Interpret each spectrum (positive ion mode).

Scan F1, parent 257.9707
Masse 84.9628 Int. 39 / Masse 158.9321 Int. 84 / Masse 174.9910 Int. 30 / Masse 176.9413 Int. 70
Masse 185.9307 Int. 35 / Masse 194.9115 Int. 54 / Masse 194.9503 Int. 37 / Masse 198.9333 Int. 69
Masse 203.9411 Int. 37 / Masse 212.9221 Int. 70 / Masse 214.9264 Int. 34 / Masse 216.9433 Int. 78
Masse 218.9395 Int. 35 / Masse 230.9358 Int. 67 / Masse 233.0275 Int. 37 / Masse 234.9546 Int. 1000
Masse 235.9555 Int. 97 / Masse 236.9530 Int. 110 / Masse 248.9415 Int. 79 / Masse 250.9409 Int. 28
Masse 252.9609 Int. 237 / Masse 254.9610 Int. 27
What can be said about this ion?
Likely inorganic or metal-containing ion. It comes off at 0.1 min.

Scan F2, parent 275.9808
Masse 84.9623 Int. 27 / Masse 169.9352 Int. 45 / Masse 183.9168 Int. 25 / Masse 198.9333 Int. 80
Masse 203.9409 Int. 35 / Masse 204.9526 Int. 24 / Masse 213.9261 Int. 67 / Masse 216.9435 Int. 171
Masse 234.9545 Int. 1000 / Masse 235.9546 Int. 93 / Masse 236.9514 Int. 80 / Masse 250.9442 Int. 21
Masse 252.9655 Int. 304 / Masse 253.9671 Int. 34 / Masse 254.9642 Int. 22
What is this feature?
Likely inorganic or metal-containing ion. It comes off at 0.1 min.

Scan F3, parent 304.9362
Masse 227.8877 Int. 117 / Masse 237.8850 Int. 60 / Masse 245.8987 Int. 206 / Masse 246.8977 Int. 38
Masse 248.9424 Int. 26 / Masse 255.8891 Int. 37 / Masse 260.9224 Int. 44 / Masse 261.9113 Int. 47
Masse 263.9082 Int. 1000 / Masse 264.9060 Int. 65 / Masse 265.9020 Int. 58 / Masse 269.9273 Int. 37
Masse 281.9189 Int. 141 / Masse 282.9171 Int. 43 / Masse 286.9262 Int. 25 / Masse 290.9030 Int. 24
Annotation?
Likely inorganic or metal-containing ion. It comes off at 0.2 min.

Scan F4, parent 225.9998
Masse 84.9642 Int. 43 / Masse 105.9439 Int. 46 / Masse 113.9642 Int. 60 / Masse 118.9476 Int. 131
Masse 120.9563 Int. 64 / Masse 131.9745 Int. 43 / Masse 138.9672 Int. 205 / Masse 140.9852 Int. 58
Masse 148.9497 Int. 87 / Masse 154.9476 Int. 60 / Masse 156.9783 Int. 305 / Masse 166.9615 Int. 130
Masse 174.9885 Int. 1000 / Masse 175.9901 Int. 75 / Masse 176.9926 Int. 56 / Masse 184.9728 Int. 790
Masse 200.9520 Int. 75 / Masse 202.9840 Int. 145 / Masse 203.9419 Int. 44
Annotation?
Likely inorganic or metal-containing ion. It comes off at 0.2 min.

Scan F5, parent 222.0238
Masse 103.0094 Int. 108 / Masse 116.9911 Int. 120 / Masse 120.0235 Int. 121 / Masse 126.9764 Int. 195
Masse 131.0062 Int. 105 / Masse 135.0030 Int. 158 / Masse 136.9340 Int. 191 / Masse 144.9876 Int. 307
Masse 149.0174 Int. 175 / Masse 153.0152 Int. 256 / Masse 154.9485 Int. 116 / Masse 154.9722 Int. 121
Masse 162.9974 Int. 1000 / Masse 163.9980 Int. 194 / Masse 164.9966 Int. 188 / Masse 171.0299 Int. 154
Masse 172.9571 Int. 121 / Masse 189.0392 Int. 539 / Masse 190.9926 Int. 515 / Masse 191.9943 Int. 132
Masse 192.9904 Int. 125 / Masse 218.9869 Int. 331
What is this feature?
Probably not a sample metabolite as such: calcium adduct ion, CaC4H12N3O3S+. It comes off at 0.3 min.

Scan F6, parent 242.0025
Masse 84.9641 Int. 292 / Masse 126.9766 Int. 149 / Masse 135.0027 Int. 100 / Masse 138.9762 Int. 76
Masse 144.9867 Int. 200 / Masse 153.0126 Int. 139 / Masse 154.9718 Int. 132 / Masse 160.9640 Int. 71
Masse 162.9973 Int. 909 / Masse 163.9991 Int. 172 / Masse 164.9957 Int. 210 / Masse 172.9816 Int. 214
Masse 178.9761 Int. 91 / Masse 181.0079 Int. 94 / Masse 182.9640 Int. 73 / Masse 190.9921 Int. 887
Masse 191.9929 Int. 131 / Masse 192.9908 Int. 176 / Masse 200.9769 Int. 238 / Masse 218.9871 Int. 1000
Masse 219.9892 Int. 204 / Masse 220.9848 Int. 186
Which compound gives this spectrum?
Likely inorganic or metal-containing ion. It comes off at 0.3 min.

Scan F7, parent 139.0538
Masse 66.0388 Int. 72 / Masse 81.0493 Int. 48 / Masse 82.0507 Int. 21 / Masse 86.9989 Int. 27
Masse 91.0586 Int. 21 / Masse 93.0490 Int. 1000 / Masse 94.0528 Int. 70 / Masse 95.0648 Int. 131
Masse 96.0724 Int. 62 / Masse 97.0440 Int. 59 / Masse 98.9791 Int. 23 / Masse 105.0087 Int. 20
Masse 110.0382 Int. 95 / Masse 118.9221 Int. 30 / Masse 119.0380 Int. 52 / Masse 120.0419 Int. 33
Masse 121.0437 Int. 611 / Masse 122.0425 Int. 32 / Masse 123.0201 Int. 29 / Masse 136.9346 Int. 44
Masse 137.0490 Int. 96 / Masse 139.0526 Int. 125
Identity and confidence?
Losses from the precursor: H2O to 121.0437, CO2 to 95.0648, CH2O2 to 93.0490. Formula candidates: C5H12ClO2+ (37% of fragment height). It comes off at 0.4 min.

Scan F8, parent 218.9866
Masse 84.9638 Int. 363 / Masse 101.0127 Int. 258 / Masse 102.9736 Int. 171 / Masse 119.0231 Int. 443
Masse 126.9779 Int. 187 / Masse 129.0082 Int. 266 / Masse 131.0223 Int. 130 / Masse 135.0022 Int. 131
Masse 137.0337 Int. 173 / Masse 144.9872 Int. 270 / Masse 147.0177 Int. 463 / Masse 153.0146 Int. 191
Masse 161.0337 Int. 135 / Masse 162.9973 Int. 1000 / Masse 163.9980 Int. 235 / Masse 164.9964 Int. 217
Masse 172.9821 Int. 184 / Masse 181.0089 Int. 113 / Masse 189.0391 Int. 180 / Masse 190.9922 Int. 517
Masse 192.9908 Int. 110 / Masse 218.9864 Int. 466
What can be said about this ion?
Ion formula probably C7H4N2NaO3S+. This spectrum alone may not be enough to confirm it. It comes off at 0.4 min.

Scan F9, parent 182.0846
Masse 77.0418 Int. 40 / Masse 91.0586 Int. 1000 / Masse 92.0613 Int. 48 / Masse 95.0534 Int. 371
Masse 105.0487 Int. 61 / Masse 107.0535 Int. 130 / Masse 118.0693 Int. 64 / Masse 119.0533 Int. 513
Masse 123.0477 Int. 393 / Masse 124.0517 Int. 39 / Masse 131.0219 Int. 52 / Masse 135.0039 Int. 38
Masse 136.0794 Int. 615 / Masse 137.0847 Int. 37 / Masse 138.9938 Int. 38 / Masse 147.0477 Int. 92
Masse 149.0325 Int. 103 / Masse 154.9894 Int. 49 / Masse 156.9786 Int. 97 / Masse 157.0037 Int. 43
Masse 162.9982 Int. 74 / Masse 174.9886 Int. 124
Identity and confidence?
Losses from the precursor: CH2O2 to 136.0794, C2H5NO2 to 107.0535. Formula candidates: C6H16NO3S+ (56% of fragment height). The first would be C6H15NO3S as [M+H]+. Assuming C6H16NO3S+: peaks explained: 147.0477 C6H11O2S+, 136.0794 C5H14NOS+, 123.0477 C4H11O2S+, 119.0533 C5H11OS+, 118.0693 C5H12NS+, 107.0535 C4H11OS+, 91.0586 C4H11S+, 77.0418 C3H9S+. It comes off at 0.4 min.

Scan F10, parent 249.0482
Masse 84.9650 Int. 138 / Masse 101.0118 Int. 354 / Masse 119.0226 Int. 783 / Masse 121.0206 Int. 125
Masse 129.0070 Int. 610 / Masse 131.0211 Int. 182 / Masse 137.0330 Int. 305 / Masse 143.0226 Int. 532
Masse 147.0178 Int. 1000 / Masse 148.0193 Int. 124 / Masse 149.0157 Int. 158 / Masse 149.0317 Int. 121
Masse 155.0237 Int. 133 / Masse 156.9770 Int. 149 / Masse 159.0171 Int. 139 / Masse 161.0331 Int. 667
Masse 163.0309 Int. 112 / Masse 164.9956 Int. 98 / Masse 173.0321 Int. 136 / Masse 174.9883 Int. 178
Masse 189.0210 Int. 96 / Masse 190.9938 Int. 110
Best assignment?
Probably not a sample metabolite as such: calcium adduct ion, CaC11H14N2Cl+. It comes off at 0.4 min.

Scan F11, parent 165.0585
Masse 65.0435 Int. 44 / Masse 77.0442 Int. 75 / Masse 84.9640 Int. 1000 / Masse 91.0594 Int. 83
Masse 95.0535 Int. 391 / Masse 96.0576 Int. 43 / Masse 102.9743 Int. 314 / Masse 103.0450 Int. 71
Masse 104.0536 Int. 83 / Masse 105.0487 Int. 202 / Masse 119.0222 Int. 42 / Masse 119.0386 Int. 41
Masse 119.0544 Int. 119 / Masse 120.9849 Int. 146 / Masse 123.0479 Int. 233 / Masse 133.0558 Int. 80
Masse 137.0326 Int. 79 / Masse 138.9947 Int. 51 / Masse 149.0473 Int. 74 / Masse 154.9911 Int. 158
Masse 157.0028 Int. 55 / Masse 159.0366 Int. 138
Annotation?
Likely inorganic or metal-containing ion. A better scan would help confirm this. It comes off at 0.5 min.

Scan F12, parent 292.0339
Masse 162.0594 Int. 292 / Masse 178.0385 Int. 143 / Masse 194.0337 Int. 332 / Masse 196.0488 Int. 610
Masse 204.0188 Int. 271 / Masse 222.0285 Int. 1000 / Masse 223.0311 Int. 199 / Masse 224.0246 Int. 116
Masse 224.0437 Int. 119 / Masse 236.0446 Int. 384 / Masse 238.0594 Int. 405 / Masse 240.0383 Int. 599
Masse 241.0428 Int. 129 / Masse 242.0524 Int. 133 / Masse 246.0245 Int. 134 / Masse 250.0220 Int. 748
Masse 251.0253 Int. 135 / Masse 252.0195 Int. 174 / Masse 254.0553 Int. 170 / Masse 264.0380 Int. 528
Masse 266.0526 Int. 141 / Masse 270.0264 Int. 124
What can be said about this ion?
Probably not a sample metabolite as such: calcium adduct ion, CaC12H14NO3S+. It comes off at 0.6 min.

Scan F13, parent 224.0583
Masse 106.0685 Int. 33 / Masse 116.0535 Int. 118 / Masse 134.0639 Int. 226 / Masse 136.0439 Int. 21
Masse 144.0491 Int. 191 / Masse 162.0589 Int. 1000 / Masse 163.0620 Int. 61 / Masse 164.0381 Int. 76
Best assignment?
Ion formula probably C10H10NO5+. A better scan would help confirm this. Some main peaks are unassigned, so the spectrum may be mixed. It comes off at 0.7 min.

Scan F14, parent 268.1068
Masse 84.0845 Int. 68 / Masse 84.9641 Int. 21 / Masse 110.0749 Int. 56 / Masse 119.0415 Int. 28
Masse 136.0654 Int. 1000 / Masse 137.0503 Int. 63 / Masse 137.0687 Int. 52 / Masse 137.1096 Int. 102 C8H13N2+
Masse 150.0591 Int. 106 / Masse 152.0602 Int. 226 / Masse 153.0446 Int. 43 / Masse 153.0672 Int. 23
Masse 162.0589 Int. 85 / Masse 165.0595 Int. 22 / Masse 198.0191 Int. 129 / Masse 208.0069 Int. 24
Masse 216.0283 Int. 62 / Masse 221.1672 Int. 190 / Masse 222.1671 Int. 41 / Masse 244.0211 Int. 112
Masse 266.1886 Int. 41
Best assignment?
C10H14N5O4+; most likely C10H13N5O4 as [M+H]+. No structure assigned. Class: Purine nucleosides. It comes off at 0.7 min.
Possible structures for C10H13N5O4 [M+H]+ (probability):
- Adenosine, Nc1ncnc2c1ncn2C1OC(CO)C(O)C1O, p=0.28
- none of these, p=0.72

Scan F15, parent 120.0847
Masse 77.0433 Int. 376 C3H9S+ (C2H5N lost) / Masse 80.0549 Int. 35 / Masse 91.0589 Int. 532 C4H11S+ (CH3N lost) / Masse 92.0629 Int. 39
Masse 93.0739 Int. 74 / Masse 95.0529 Int. 411 / Masse 102.0502 Int. 96 / Masse 103.0581 Int. 1000 C5H11S+ (NH3 lost)
Masse 104.0610 Int. 115 / Masse 105.0484 Int. 865 / Masse 106.0517 Int. 58 / Masse 118.0688 Int. 110
Masse 120.0841 Int. 177 C5H14NS+ (precursor)
What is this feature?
Ion formula probably C5H14NS+. This spectrum alone may not be enough to confirm it. It comes off at 0.8 min.

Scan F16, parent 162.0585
Masse 77.0430 Int. 126 C3H9S+ (C3H3NO2 lost) / Masse 79.0587 Int. 182 / Masse 89.0427 Int. 576 C4H9S+ (C2H3NO2 lost) / Masse 91.0593 Int. 124 C4H11S+ (C2HNO2 lost)
Masse 95.0533 Int. 122 / Masse 100.0235 Int. 103 C4H6NS+ (C2H6O2 lost) / Masse 103.0584 Int. 433 C5H11S+ (CHNO2 lost) / Masse 104.0534 Int. 232 C4H10NS+ (C2H2O2 lost)
Masse 105.0497 Int. 260 / Masse 106.0691 Int. 230 C4H12NS+ (C2O2 lost) / Masse 107.0531 Int. 296 C4H11OS+ (C2HNO lost) / Masse 109.0257 Int. 109
Masse 115.0554 Int. 79 / Masse 116.0533 Int. 1000 C5H10NS+ (CH2O2 lost) / Masse 117.0593 Int. 188 / Masse 120.0842 Int. 485
Masse 132.0482 Int. 127 C5H10NOS+ (CH2O lost) / Masse 133.0567 Int. 270 / Masse 134.0638 Int. 603 C5H12NOS+ (CO lost) / Masse 144.0518 Int. 361
Masse 160.0423 Int. 100 / Masse 162.0594 Int. 433 C6H12NO2S+ (precursor)
Annotation?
C6H12NO2S+; most likely C6H11NO2S as [M+H]+. No structure assigned. A better scan would help confirm this. It comes off at 0.8 min.

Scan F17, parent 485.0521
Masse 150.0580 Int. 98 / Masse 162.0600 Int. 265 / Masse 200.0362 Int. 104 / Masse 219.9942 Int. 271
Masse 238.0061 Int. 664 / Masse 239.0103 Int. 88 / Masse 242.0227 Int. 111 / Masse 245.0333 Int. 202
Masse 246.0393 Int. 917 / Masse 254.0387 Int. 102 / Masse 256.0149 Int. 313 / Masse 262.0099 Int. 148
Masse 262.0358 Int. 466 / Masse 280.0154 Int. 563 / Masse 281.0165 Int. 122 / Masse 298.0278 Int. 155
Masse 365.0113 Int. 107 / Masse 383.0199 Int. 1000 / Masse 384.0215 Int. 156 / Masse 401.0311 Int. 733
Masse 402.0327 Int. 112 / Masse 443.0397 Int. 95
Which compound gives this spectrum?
Formula candidates: C18H17N2O12S+ (100% of fragment height). It comes off at 0.8 min.

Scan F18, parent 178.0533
Masse 70.0695 Int. 112 / Masse 81.0379 Int. 180 / Masse 104.0534 Int. 172 C4H10NS+ (C2H2O3 lost) / Masse 106.0342 Int. 151 C3H8NOS+ (C3H4O2 lost)
Masse 108.0483 Int. 71 C3H10NOS+ (C3H2O2 lost) / Masse 109.0294 Int. 67 C6H5O2+ (H7NOS lost) / Masse 115.0580 Int. 103 / Masse 116.0525 Int. 192 C5H10NS+ (CH2O3 lost)
Masse 117.0606 Int. 71 / Masse 132.0480 Int. 280 C5H10NOS+ (CH2O2 lost) / Masse 133.0548 Int. 209 / Masse 134.0643 Int. 151 C5H12NOS+ (CO2 lost)
Masse 136.9359 Int. 81 / Masse 140.9615 Int. 67 / Masse 144.0482 Int. 115 / Masse 147.0723 Int. 60
Masse 149.0214 Int. 58 / Masse 150.0585 Int. 1000 C5H12NO2S+ (CO lost) / Masse 151.0619 Int. 92 / Masse 160.0493 Int. 75
Masse 160.0793 Int. 238 / Masse 162.0588 Int. 234
Which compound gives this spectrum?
Tentatively N-formyl-l-methionine, CSCCC(NC=O)C(=O)O (C6H11NO3S, [M+H]+). It comes off at 0.8 min.
Possible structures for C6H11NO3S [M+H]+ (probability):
- N-formyl-l-methionine, CSCCC(NC=O)C(=O)O, p=0.60
- none of these, p=0.40

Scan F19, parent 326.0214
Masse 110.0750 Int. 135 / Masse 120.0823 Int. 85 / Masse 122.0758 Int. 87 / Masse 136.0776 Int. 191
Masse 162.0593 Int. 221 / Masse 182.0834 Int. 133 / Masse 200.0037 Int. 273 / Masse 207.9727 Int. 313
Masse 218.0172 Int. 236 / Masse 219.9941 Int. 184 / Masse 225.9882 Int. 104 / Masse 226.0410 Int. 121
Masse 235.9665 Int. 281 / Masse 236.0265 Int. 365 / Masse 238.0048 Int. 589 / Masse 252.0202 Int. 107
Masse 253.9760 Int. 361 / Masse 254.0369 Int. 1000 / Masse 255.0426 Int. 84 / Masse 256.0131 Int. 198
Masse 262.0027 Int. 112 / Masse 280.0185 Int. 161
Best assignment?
Losses from the precursor: CH2O2 to 280.0185, C2H2O3 to 252.0202. It comes off at 0.8 min.

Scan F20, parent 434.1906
Masse 120.0851 Int. 64 C5H14NS+ / Masse 127.0902 Int. 183 / Masse 129.1412 Int. 53 C7H17N2+ / Masse 151.0904 Int. 58 C5H15N2OS+
Masse 162.0573 Int. 63 C9H8NO2+ / Masse 169.1008 Int. 494 C13H13+ / Masse 170.1041 Int. 46 / Masse 201.0724 Int. 330
Masse 235.0602 Int. 75 / Masse 240.1751 Int. 45 / Masse 246.0343 Int. 66 / Masse 257.1983 Int. 70 C12H25N4O2+
Masse 272.1464 Int. 70 C12H22N3O2S+ / Masse 289.1699 Int. 111 / Masse 304.1205 Int. 54 / Masse 306.1297 Int. 81
Masse 323.1602 Int. 154 C12H27N4O2S2+ / Masse 347.1601 Int. 55 C14H27N4O2S2+ (C3H5NO2 lost) / Masse 374.1704 Int. 86 C15H28N5O2S2+ (C2H4O2 lost) / Masse 392.1818 Int. 183 C15H30N5O3S2+ (C2H2O lost)
Masse 416.1818 Int. 115 C17H30N5O3S2+ (H2O lost) / Masse 434.1913 Int. 1000 C17H32N5O4S2+ (precursor)
Annotation?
C17H32N5O4S2+; most likely C17H31N5O4S2 as [M+H]+. No structure assigned. A better scan would help confirm this. It comes off at 0.8 min.

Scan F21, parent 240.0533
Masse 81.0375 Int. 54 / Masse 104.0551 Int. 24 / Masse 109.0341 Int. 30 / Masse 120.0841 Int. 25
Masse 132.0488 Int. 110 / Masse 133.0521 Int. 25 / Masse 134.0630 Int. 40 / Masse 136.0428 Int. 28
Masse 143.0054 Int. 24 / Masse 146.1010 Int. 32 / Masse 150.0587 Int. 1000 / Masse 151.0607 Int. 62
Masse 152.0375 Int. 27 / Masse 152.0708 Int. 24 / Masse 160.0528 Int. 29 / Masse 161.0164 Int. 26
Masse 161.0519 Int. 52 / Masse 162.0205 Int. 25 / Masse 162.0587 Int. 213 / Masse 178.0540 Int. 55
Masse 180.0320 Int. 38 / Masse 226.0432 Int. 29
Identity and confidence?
Formula candidates: C7H14NO6S+ (78% of fragment height). It comes off at 0.9 min.

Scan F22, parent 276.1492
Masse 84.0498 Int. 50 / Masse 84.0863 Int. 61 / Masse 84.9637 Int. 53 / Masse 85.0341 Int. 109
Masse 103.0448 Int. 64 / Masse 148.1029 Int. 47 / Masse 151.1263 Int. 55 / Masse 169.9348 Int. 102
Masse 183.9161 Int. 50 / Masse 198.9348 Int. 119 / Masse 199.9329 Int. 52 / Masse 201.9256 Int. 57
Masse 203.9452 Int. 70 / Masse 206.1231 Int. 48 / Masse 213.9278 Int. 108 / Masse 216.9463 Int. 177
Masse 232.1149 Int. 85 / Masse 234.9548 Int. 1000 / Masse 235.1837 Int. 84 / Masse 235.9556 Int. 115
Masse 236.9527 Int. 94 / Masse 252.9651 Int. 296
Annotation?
Likely inorganic or metal-containing ion. It comes off at 0.9 min.

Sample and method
Species: Mus musculus
Acquired on: impact
Preparation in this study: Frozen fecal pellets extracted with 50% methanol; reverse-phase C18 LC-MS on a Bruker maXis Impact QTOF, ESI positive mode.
Time: day 24 post-infection
Treatment: Trypanosoma cruzi infection (CL+Luc)
Extract: 50% methanol
Material: feces
Latitude and longitude as deposited: 32.84 N, 117.26 W
Method: LC-MS C18 positive ESI, maXis Impact
Infection phase: post
Health: Chagas disease (infected)
MassIVE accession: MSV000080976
